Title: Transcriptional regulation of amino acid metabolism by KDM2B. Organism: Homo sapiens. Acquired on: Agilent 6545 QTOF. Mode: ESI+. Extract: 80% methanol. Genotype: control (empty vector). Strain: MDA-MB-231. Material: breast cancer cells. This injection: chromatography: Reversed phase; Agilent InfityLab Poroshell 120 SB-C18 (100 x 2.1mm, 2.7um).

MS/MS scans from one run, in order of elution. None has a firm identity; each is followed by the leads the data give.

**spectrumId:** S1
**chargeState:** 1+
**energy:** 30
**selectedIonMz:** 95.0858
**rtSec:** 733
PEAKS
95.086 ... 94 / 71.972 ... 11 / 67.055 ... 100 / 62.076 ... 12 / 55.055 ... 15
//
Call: Best ion formula, uncertain: C7H11+.
Fragment ions: m/z 55.055 C4H7+ (loss of C3H4) | m/z 67.055 C5H7+ (loss of C2H4) | m/z 95.086 C7H11+ precursor

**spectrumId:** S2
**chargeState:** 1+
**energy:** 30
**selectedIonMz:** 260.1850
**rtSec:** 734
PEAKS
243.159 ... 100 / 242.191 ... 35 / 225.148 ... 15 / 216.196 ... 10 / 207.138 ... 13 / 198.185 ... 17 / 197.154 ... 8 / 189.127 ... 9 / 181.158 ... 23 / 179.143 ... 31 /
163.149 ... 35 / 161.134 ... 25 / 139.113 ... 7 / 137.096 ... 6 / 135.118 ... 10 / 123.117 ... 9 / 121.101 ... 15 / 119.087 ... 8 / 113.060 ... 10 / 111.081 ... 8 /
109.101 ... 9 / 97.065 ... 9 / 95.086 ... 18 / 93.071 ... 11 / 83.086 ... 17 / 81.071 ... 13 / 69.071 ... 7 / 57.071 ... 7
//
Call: C13H26NO4+; most likely C13H22O4 as [M+NH4]+. No structure assigned.
Fragment ions: m/z 57.071 C4H9+ | m/z 69.071 C5H9+ | m/z 81.071 C6H9+ | m/z 83.086 C6H11+ | m/z 93.071 C7H9+ | m/z 95.086 C7H11+ | m/z 97.065 C6H9O+ | m/z 109.101 C8H13+ | m/z 111.081 C7H11O+ | m/z 113.060 C6H9O2+ | m/z 119.087 C9H11+ | m/z 121.101 C9H13+ | m/z 123.117 C9H15+ | m/z 135.118 C10H15+ | m/z 137.096 C9H13O+ | m/z 139.113 C9H15O+ | m/z 161.134 C12H17+ (loss of CH9NO4) | m/z 163.149 C12H19+ (loss of CH7NO4) | m/z 181.158 C12H21O+ (loss of CH5NO3) | m/z 197.154 C12H21O2+ (loss of CH5NO2) | m/z 207.138 C13H19O2+ (loss of 2 H2O + NH3) | m/z 216.196 C12H26NO2+ (loss of CO2) | m/z 243.159 C13H23O4+ (loss of NH3)

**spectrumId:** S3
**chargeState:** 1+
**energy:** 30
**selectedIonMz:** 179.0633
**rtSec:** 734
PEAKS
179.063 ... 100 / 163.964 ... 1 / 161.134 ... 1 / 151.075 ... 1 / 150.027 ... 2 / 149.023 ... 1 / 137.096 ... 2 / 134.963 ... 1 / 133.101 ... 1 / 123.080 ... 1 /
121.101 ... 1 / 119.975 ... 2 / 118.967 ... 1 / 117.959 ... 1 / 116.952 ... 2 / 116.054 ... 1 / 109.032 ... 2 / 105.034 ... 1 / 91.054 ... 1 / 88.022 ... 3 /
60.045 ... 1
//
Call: Low-mass fragments fit 91.054 C7H7+. Possible markers: 91.054 (benzyl or tropylium).

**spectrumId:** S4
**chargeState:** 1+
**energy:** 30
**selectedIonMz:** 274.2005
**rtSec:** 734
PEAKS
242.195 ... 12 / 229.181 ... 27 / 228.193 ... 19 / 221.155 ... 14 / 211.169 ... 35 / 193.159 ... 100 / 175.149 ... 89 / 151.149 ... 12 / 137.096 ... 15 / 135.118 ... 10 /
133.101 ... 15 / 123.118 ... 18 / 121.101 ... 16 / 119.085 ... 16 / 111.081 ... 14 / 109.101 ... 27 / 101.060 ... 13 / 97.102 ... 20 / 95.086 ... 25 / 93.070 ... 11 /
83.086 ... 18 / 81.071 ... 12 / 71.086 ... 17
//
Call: C14H28NO4+; most likely C14H24O4 as [M+NH4]+. No structure assigned.
Fragment ions: m/z 71.086 C5H11+ | m/z 81.071 C6H9+ | m/z 83.086 C6H11+ | m/z 93.070 C7H9+ | m/z 95.086 C7H11+ | m/z 97.102 C7H13+ | m/z 101.060 C5H9O2+ | m/z 109.101 C8H13+ | m/z 111.081 C7H11O+ | m/z 119.085 C9H11+ | m/z 121.101 C9H13+ | m/z 123.118 C9H15+ | m/z 133.101 C10H13+ | m/z 135.118 C10H15+ | m/z 137.096 C9H13O+ | m/z 151.149 C11H19+ | m/z 175.149 C13H19+ (loss of CH9NO4) | m/z 193.159 C13H21O+ (loss of CH7NO3) | m/z 221.155 C14H21O2+ (loss of 2 H2O + NH3) | m/z 229.181 C13H25O3+ (loss of CH3NO)

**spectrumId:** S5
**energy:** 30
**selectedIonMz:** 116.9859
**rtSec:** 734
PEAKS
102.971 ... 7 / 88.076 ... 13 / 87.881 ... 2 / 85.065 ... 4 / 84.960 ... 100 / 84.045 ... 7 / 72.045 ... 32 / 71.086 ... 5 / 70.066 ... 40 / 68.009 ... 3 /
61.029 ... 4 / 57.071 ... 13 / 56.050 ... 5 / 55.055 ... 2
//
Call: Precursor loses CH4O to 84.960.

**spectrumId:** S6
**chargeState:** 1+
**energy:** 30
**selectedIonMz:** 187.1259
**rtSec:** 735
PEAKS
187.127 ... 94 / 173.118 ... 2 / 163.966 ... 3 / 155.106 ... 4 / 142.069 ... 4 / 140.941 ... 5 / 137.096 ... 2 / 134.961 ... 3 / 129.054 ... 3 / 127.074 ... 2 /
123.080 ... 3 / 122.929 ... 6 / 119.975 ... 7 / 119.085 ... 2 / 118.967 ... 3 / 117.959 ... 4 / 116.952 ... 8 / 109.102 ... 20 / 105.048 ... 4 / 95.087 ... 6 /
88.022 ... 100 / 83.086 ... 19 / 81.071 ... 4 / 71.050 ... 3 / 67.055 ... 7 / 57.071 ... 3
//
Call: [M+H]+ of C9H18N2S; best candidate, uncertain: 3-cyclohexyl-1,1-dimethylthiourea, CN(C)C(=S)NC1CCCCC1.
Candidates for C9H18N2S [M+H]+, with the chance of each: 3-cyclohexyl-1,1-dimethylthiourea, CN(C)C(=S)NC1CCCCC1: 61% | other: 39%
Fragment ions: m/z 67.055 C5H7+ | m/z 83.086 C6H11+ | m/z 88.022 C3H6NS+ (loss of C6H13N) | m/z 95.087 C7H11+ (loss of C2H8N2S) | m/z 109.102 C8H13+ (loss of CH6N2S) | m/z 142.069 C7H12NS+ (loss of C2H7N) | m/z 187.127 C9H19N2S+ precursor

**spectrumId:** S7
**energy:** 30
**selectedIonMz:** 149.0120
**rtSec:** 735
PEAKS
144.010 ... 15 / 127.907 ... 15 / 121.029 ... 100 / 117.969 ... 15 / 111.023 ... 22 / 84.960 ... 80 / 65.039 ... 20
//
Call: Likely inorganic or metal-containing ion. A better scan would help confirm this.

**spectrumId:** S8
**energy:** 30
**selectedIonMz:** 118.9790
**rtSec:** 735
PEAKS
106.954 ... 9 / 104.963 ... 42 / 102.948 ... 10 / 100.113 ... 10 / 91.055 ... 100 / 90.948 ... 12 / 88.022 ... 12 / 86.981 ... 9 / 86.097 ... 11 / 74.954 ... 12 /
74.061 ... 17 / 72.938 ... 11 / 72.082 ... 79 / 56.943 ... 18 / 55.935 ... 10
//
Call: Likely inorganic or metal-containing ion. A better scan would help confirm this.

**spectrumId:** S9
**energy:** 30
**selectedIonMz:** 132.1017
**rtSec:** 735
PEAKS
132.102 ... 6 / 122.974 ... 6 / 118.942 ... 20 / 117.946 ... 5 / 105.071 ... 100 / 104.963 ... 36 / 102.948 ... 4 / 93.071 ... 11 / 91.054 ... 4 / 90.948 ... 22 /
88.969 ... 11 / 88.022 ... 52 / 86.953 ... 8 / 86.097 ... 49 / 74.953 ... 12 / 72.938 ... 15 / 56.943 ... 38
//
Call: The ion is C6H14NO2+. Much of the strong signal is not assigned to this ion.

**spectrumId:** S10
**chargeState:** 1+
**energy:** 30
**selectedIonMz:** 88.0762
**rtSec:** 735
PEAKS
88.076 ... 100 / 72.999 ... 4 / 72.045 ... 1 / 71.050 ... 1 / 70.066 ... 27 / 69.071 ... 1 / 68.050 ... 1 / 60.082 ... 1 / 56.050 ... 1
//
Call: The ion is C4H10NO+.
Candidates, with the chance of each: Diethanolamine, OCCNCCO as [M+H-H2O]+: 28% | 1,2-dimethylaziridin-2-ol, CN1CC1(C)O as [M+H]+: 5% | 2-(1-Aziridinyl)ethanol, OCCN1CC1 as [M+H]+: 4% | other: 63%
Fragment ions: m/z 56.050 C3H6N+ (loss of CH4O) | m/z 70.066 C4H8N+ (loss of H2O) | m/z 88.076 C4H10NO+ precursor

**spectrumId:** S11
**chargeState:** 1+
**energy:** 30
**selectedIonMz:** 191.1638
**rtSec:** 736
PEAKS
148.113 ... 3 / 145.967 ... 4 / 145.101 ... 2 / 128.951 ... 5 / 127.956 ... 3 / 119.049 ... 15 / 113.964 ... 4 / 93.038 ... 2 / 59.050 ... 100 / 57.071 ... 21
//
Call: C10H23O3+; most likely C10H22O3 as [M+H]+. No structure assigned. A better scan would help confirm this.
Candidates for C10H22O3 [M+H]+, with the chance of each: 1-(1-butoxypropan-2-yloxy)propan-2-ol, CCCCOCC(C)OCC(C)O: 7% | 3-(3-butoxypropoxy)propan-1-ol, CCCCOCCCOCCCO (in silico): 3% | other: 90%
Fragment ions: m/z 57.071 C4H9+ | m/z 59.050 C3H7O+

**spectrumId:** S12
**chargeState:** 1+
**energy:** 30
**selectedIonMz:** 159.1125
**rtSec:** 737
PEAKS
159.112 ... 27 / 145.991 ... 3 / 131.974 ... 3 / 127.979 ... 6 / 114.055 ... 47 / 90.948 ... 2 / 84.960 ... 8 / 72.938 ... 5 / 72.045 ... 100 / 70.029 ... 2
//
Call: [M+H]+ of C7H14N2O2; best candidate, uncertain: N,N-dimethylmorpholine-4-carboxamide, CN(C)C(=O)N1CCOCC1.
Candidates for C7H14N2O2 [M+H]+, with the chance of each: N,N-dimethylmorpholine-4-carboxamide, CN(C)C(=O)N1CCOCC1: 55% | other: 45%
Fragment ions: m/z 72.045 C3H6NO+ (loss of C4H9NO) | m/z 114.055 C5H8NO2+ (loss of C2H7N) | m/z 159.112 C7H15N2O2+ precursor

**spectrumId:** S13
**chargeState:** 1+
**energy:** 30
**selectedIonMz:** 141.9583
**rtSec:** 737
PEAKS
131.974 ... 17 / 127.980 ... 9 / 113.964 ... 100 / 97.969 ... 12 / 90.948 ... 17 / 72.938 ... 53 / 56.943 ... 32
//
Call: Likely inorganic or metal-containing ion.

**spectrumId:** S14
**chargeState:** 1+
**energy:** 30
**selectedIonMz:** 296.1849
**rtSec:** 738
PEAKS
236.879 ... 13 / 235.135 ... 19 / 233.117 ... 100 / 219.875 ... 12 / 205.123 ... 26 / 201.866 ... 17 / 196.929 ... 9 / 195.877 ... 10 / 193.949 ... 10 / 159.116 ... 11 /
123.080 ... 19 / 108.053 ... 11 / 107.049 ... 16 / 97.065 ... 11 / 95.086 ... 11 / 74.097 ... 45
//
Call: The ion is C16H26NO4+.

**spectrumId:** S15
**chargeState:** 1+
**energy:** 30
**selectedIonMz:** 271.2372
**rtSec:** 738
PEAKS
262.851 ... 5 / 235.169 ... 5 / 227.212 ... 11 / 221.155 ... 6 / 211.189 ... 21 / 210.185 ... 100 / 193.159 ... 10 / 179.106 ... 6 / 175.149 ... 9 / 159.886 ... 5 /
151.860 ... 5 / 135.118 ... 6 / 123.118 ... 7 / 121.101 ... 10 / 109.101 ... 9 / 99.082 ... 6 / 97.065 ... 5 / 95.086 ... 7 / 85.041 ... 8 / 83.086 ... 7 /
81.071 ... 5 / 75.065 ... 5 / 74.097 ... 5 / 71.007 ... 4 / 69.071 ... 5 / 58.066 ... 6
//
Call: Best ion formula, uncertain: C15H31N2O2+.
Fragment ions: m/z 58.066 C3H8N+ | m/z 69.071 C5H9+ | m/z 74.097 C4H12N+ | m/z 81.071 C6H9+ | m/z 83.086 C6H11+ | m/z 85.041 C3H5N2O+ | m/z 95.086 C7H11+ | m/z 97.065 C6H9O+ | m/z 99.082 C6H11O+ | m/z 109.101 C8H13+ | m/z 121.101 C9H13+ | m/z 123.118 C9H15+ | m/z 135.118 C10H15+ | m/z 175.149 C13H19+ (loss of C2H12N2O2) | m/z 193.159 C13H21O+ (loss of C2H10N2O) | m/z 210.185 C13H24NO+ (loss of C2H7NO) | m/z 227.212 C13H27N2O+ (loss of C2H4O)

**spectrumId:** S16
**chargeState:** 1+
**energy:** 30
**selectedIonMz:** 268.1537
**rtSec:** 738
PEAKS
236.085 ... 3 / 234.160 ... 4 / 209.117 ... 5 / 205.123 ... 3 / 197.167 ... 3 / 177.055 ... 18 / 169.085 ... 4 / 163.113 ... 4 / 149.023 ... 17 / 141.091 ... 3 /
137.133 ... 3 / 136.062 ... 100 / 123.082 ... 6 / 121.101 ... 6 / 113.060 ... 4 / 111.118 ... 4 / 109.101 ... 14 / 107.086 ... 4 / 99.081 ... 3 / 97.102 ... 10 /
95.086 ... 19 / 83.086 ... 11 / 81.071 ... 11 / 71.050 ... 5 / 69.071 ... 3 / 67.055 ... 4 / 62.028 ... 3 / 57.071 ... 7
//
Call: Best ion formula, uncertain: C14H22NO4+. Much of the strong signal is not assigned to this ion.

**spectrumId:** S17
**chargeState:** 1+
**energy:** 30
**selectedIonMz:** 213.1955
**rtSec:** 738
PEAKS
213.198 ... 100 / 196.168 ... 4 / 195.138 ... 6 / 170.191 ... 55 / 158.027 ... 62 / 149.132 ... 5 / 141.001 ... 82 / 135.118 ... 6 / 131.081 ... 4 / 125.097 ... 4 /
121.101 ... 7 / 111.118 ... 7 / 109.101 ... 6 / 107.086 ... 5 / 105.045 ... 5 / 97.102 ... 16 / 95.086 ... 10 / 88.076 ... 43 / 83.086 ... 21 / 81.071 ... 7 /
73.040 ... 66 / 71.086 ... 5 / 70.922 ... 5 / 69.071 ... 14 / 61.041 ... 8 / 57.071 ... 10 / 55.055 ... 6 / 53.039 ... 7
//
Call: C12H25N2O+; most likely C12H24N2O as [M+H]+. No structure assigned.
Candidates for C12H24N2O [M+H]+, with the chance of each: CCCCCCCCC=CCNC(N)=O (in silico): 11% | 5-nonyl-4,5-dihydro-1,3-oxazol-2-amine, CCCCCCCCCC1CN=C(N)O1: 3% | other: 86%
Fragment ions: m/z 53.039 C4H5+ | m/z 55.055 C4H7+ | m/z 57.071 C4H9+ | m/z 69.071 C5H9+ | m/z 71.086 C5H11+ | m/z 73.040 C2H5N2O+ | m/z 81.071 C6H9+ | m/z 83.086 C6H11+ | m/z 88.076 C4H10NO+ | m/z 95.086 C7H11+ | m/z 97.102 C7H13+ | m/z 107.086 C8H11+ | m/z 109.101 C8H13+ | m/z 111.118 C8H15+ | m/z 121.101 C9H13+ (loss of C3H12N2O) | m/z 125.097 C8H13O+ (loss of C4H12N2) | m/z 135.118 C10H15+ (loss of C2H10N2O) | m/z 170.191 C11H24N+ (loss of HNCO) | m/z 213.198 C12H25N2O+ precursor

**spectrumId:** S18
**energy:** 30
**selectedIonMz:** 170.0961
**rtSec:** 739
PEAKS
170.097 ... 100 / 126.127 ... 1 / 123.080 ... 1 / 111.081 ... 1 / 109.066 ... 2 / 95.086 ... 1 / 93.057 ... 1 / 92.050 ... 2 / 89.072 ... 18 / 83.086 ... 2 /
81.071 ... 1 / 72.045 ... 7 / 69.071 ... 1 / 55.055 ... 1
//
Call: The ion is C12H12N+.

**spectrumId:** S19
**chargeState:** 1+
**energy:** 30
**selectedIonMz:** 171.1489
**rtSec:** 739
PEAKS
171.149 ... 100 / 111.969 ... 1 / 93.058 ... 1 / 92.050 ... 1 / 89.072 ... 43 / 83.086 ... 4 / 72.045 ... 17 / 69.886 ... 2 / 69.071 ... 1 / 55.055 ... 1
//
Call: [M+H]+ of C9H18N2O; best candidate, uncertain: 3-Cyclohexyl-1,1-dimethylurea, CN(C)C(=O)NC1CCCCC1.
Candidates for C9H18N2O [M+H]+, with the chance of each: 3-Cyclohexyl-1,1-dimethylurea, CN(C)C(=O)NC1CCCCC1: 66% | other: 34%
Fragment ions: m/z 72.045 C3H6NO+ (loss of C6H13N) | m/z 83.086 C6H11+ (loss of C3H8N2O) | m/z 89.072 C3H9N2O+ (loss of C6H10) | m/z 171.149 C9H19N2O+ precursor
